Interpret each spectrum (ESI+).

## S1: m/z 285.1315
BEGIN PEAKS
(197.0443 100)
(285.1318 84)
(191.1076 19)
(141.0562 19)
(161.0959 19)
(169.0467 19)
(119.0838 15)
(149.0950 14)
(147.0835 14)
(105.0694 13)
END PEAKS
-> Precursor loses C6H12O6 to 105.0694. Ion formula probably C14H21O6+. A better scan would help confirm this. Estimated probability 0.54. Retention time: 142 s.

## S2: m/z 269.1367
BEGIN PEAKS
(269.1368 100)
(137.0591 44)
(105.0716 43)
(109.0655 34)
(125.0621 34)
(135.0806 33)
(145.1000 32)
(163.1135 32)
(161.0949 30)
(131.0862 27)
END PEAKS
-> Ion formula probably C14H21O5+. This spectrum alone may not be enough to confirm it. Retention time: 160 s.

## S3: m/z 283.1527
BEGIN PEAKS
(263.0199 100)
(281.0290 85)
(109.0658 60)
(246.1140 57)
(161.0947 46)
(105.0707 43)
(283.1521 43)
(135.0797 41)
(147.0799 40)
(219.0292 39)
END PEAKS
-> Ion formula probably C15H23O5+. Retention time: 171 s.

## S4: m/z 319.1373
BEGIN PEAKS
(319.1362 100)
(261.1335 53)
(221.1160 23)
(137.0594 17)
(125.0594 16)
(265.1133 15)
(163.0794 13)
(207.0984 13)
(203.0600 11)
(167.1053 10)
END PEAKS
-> Formula: undetermined. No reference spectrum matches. Retention time: 125 s.

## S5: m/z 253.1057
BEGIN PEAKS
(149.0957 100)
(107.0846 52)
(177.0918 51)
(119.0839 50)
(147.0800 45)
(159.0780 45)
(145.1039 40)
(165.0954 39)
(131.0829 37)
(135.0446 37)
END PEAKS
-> Formula: undetermined. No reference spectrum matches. Retention time: 139 s.

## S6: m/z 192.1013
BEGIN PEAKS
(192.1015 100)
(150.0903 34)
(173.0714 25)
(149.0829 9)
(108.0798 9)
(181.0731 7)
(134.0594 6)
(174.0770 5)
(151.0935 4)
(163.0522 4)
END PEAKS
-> Precursor loses C2H2O to 150.0903. Ion formula probably C11H14NO2+. A better scan would help confirm this. Estimated probability 0.79. Retention time: 143 s.

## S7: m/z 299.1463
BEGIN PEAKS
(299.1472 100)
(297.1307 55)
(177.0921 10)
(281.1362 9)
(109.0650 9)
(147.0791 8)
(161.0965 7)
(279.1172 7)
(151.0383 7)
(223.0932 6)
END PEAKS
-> Precursor loses H2O to 281.1362. Ion formula probably C13H24NaO6+. A better scan would help confirm this. Retention time: 134 s.

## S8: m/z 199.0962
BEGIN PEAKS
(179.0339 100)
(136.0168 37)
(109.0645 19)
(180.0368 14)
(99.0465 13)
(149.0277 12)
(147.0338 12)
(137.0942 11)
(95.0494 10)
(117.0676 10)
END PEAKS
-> Assigned ions: 109.0645 C7H9O+, 95.0494 C6H7O+. The ion is C10H15O4+. Some main peaks are unassigned, so the spectrum may be mixed. Retention time: 135 s.

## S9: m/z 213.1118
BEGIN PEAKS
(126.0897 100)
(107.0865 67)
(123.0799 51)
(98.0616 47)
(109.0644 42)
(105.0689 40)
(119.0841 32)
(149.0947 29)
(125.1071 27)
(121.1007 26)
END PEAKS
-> The ion is C11H17O4+. A better scan would help confirm this. Retention time: 125 s.

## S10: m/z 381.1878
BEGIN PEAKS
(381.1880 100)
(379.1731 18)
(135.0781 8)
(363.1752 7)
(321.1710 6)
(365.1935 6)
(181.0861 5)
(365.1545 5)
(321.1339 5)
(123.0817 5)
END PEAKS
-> Ion formula probably C18H30NaO7+. Retention time: 176 s.

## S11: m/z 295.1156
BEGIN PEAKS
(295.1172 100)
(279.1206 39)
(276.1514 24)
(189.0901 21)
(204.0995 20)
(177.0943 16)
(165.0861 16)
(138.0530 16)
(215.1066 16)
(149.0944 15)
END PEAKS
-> Formula: undetermined. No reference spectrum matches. Retention time: 134 s.

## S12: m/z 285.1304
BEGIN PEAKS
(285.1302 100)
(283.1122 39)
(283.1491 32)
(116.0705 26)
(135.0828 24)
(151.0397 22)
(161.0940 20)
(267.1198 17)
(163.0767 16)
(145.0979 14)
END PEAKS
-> Precursor loses H2O to 267.1198. Fragments with one fitting formula: 116.0705 C5H10NO2+. Formula: undetermined. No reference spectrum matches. Retention time: 95 s.

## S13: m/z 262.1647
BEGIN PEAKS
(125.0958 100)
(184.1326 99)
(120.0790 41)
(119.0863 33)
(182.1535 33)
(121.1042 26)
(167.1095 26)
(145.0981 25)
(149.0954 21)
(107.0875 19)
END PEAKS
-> Ion formula probably C12H24NO5+. Estimated probability 0.81. Retention time: 145 s.

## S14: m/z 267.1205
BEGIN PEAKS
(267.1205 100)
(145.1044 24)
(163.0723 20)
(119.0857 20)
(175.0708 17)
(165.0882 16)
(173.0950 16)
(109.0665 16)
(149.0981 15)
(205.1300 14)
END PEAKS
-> Ion formula probably C12H20NaO5+. This ion alone may not settle the call. Retention time: 151 s.

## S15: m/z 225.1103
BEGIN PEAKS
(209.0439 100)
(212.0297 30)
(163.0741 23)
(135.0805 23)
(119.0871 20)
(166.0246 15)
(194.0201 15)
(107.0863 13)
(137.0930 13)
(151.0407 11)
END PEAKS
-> Fragments with one fitting formula: 135.0805 C9H11O+. Formula: undetermined. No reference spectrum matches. Retention time: 95 s.

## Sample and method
Sample origin: Atta texana
Instrument: maXis
Extract: dichloromethane-methanol (2:1)
Method: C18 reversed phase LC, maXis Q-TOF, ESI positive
Material: fungus garden
Setting: fungus garden layer C
Dataset: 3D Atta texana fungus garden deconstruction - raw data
